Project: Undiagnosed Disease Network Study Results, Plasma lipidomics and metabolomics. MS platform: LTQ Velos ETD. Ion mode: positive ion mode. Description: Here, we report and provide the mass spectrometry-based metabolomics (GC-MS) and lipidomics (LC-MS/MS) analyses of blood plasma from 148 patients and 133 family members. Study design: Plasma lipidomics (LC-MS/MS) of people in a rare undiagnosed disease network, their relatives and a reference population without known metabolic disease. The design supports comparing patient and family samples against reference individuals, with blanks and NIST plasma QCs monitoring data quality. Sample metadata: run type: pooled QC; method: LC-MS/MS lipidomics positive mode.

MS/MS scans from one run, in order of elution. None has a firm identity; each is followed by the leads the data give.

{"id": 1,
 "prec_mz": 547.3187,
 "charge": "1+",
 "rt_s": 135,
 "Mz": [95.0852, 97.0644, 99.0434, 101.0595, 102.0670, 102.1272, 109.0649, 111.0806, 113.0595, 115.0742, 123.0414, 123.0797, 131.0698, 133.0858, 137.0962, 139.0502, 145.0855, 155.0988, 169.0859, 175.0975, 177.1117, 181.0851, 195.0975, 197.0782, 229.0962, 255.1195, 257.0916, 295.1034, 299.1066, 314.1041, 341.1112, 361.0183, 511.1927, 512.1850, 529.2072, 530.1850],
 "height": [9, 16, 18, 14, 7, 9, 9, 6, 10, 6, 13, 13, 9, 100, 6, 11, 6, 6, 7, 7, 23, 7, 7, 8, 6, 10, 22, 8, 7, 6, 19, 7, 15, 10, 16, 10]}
Formula candidates: C30H47N2O5S+, score 0.11. By mass alone: 169.0859 C9H13O3+, 145.0855 C7H13O3+, 139.0502 C6H7N2O2+, 137.0962 C9H13O+, 133.0858 C6H13O3+, 131.0698 C6H11O3+, 113.0595 C6H9O2+, 111.0806 C7H11O+, 109.0649 C7H9O+, 102.1272 C6H16N+, 101.0595 C5H9O2+, 97.0644 C6H9O+, 95.0852 C7H11+. Often a marker: 133.0858 (polyethylene glycol unit); isomers are possible.

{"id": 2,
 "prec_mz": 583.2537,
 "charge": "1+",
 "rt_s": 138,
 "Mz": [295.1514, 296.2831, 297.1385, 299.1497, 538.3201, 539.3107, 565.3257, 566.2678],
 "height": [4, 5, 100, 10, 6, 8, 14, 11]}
Ion formula probably C33H35N4O6+.
Structure candidates for C33H34N4O6 [M+H]+, most likely first: C=Cc1c(C=C2NC(=O)C(CCC(=O)O)=C2C)[nH]c(C=c2[nH]c(=CC3=NC(=O)C(CCC(=O)O)=C3C)c(C)c2C=C)c1C: 5%; C=CC1=C(C=c2[nH]c(=CC3=NC(=CC4=NC(=O)C(C)=C4CCC(=O)O)C(CCC(=O)O)=C3C)c(C=C)c2C)NC(=O)C1C: 4%; C=CC1=C(C)C(C=c2[nH]c(=Cc3[nH]c(C=C4NC(=O)C(C)=C4CCC(=O)O)c(CCC(=O)O)c3C)c(C)c2C=C)=NC1=O: 4%; something else: 87%
Peak assignments: m/z 297.1385 C21H17N2+; m/z 299.1497 C16H19N4O2+

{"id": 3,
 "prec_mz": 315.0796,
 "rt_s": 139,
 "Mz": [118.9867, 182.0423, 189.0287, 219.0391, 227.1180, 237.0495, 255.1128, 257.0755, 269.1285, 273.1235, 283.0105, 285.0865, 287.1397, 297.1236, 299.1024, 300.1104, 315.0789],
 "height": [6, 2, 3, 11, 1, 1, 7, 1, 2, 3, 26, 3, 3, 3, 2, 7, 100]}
Ion formula C10H16N2NaO8+; adduct and structure open. Another ion of the same compound would help confirm this.

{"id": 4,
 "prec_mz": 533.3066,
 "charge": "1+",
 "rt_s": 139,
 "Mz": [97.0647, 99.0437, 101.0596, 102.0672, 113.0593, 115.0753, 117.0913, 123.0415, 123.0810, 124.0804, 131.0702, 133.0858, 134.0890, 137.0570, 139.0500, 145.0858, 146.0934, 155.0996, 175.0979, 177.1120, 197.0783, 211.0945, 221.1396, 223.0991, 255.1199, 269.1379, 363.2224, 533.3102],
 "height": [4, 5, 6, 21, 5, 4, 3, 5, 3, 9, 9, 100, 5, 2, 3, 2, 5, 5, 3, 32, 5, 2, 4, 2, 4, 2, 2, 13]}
Ion formula probably C28H46NaO8+. A better scan would help confirm this.
Peak assignments: m/z 97.0647 C6H9O+; m/z 99.0437 C5H7O2+; m/z 101.0596 C5H9O2+; m/z 113.0593 C6H9O2+; m/z 123.0415 C5H8NaO2+; m/z 131.0702 C6H11O3+; m/z 197.0783 C8H14NaO4+; m/z 533.3102 C28H46NaO8+ (precursor)

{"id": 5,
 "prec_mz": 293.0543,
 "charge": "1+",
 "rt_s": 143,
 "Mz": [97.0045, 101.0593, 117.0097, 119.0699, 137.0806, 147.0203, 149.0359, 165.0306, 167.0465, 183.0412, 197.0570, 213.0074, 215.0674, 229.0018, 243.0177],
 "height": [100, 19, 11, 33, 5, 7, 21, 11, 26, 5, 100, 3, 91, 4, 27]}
Reads as inorganic or metal-containing ion. A better scan would help confirm this.

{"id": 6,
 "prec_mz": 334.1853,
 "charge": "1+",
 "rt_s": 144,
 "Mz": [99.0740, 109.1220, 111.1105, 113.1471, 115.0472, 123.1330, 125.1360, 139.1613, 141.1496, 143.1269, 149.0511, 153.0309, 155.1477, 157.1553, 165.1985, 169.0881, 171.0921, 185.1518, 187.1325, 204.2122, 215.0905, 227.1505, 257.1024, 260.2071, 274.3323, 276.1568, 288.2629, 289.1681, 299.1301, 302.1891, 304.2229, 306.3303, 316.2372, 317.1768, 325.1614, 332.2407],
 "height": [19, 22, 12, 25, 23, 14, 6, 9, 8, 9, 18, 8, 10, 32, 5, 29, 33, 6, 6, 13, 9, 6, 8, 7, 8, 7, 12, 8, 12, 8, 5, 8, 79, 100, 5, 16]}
Ion formula C15H28NO7+; adduct and structure open. A better scan would help confirm this. Some main peaks are unassigned, so the spectrum may be mixed.

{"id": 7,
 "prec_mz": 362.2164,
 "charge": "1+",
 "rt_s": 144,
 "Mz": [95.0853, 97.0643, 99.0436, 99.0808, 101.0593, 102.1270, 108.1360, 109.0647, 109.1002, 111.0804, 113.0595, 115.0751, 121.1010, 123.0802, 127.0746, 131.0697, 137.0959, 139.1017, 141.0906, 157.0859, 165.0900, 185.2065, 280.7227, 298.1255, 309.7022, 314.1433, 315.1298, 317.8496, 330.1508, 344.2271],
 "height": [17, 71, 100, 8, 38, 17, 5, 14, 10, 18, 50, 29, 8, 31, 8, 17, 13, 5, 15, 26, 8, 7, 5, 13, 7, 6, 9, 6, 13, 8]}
Ion C17H32NO7+, likely [M+NH4]+ of C17H28O7; structure open.
Peak assignments: m/z 95.0853 C7H11+; m/z 97.0643 C6H9O+; m/z 99.0436 C5H7O2+; m/z 99.0808 C6H11O+; m/z 101.0593 C5H9O2+; m/z 109.0647 C7H9O+; m/z 109.1002 C8H13+; m/z 111.0804 C7H11O+; m/z 113.0595 C6H9O2+; m/z 115.0751 C6H11O2+; m/z 121.1010 C9H13+; m/z 123.0802 C8H11O+; m/z 127.0746 C7H11O2+; m/z 131.0697 C6H11O3+; m/z 137.0959 C9H13O+; m/z 141.0906 C8H13O2+; m/z 157.0859 C8H13O3+; m/z 165.0900 C10H13O2+

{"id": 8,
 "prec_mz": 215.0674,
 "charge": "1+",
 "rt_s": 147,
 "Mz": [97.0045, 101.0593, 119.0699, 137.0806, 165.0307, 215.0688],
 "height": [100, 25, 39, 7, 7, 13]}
Ion formula probably C6H16O6P+. Class: Organic phosphonic acids and derivatives.
Peak assignments: m/z 97.0045 CH6O3P+; m/z 101.0593 C5H9O2+; m/z 119.0699 C5H11O3+ loss of CH5O3P; m/z 165.0307 C5H10O4P+ loss of CH6O2; m/z 215.0688 C6H16O6P+ (precursor)

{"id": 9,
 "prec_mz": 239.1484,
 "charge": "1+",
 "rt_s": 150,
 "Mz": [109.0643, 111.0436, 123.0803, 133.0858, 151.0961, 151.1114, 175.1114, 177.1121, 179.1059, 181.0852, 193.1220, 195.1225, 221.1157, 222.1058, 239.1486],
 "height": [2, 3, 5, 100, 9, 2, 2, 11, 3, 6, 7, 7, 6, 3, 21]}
Likely pentaethylene glycol, OCCOCCOCCOCCOCCO (C10H22O6, [M+H]+). Class: Organooxygen compounds.
Structure candidates for C10H22O6 [M+H]+, most likely first: pentaethylene glycol, OCCOCCOCCOCCOCCO: 89%; something else: 11%
Peak assignments: m/z 123.0803 C8H11O+; m/z 133.0858 C6H13O3+ (*CCOCCOCCO); m/z 151.0961 C6H15O4+ (*OCCOCCOCCO); m/z 177.1121 C8H17O4+ (*CCOCCOCCOCCO); m/z 195.1225 C8H19O5+ loss of C2H4O; m/z 239.1486 C10H23O6+ (precursor)

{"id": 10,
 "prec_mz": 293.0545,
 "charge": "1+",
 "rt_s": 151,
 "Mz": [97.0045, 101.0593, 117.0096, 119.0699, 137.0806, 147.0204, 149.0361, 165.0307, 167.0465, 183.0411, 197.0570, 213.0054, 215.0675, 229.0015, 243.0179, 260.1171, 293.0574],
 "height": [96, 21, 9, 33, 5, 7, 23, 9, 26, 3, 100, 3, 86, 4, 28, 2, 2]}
Reads as inorganic or metal-containing ion. A better scan would help confirm this.

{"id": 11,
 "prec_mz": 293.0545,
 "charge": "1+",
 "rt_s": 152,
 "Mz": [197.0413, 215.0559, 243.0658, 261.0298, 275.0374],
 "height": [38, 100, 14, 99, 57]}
Reads as inorganic or metal-containing ion. A better scan would help confirm this.

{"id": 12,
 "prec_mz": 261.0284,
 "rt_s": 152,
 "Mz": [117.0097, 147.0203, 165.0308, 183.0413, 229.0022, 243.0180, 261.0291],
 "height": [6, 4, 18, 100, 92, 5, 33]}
Reads as metal adduct ion.

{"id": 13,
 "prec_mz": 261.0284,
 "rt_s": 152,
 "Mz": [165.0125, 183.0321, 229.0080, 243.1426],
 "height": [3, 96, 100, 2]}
Reads as metal adduct ion. A better scan would help confirm this.

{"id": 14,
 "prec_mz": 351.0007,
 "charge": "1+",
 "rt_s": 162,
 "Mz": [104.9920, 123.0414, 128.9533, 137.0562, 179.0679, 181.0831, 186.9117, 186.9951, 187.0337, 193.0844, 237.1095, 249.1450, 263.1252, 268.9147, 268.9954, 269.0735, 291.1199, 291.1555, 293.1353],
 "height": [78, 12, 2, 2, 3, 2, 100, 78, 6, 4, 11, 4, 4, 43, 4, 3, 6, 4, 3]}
Likely salt cluster ion: C8H12O8Na5+. A better scan would help confirm this.

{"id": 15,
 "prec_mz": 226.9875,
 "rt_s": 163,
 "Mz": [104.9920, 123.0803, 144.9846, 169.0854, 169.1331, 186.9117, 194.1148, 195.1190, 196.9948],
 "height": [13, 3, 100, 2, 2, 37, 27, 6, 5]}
Likely salt cluster ion: C4H7O5Na4+.

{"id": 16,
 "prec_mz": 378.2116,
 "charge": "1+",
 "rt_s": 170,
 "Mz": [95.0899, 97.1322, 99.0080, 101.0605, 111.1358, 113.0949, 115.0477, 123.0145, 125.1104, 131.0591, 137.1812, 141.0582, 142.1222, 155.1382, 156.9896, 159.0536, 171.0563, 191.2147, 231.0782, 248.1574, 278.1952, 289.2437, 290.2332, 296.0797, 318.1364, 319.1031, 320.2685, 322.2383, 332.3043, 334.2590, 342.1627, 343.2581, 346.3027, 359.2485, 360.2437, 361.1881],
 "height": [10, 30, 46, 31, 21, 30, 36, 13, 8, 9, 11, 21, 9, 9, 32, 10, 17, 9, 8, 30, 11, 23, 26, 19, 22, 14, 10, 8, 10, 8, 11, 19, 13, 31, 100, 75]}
By mass alone: 142.1222 C8H16NO+, 99.0080 C4H3O3+.
